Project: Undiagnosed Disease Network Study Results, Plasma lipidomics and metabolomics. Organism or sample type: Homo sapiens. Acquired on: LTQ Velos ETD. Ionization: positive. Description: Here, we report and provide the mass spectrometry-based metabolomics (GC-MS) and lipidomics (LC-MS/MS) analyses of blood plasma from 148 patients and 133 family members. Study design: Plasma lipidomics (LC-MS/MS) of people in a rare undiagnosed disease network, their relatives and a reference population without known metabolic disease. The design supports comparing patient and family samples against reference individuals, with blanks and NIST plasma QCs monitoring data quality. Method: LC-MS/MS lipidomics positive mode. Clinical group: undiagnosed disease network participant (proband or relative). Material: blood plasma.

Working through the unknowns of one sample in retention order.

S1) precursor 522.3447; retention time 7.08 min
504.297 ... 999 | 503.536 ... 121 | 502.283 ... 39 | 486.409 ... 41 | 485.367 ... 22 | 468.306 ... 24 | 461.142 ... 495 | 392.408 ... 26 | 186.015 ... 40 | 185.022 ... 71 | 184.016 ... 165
Tentative composition C26H51NO7P+. The selected precursor is its M+2 isotope peak.

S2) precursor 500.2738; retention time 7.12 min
457.233 ... 999 C21H39NaO7P+ loss of C2H5N | 439.222 ... 133 C21H37NaO6P+ loss of C2H7NO | 337.274 ... 79 C21H37O3+ loss of C2H7NNaO4P | 195.003 ... 23 | 145.998 ... 21 | 120.966 ... 27
Tentatively the lipid LPE 18:2 (C23H44NO7P, [M+Na]+). (p = 0.53)

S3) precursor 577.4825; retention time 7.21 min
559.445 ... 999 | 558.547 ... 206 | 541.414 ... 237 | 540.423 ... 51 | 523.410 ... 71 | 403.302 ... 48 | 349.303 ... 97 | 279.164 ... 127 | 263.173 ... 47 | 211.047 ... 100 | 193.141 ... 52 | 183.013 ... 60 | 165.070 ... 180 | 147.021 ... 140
Tentative composition C36H65O5+. This scan alone may not settle the call. Much of the strong signal is not assigned to this ion.
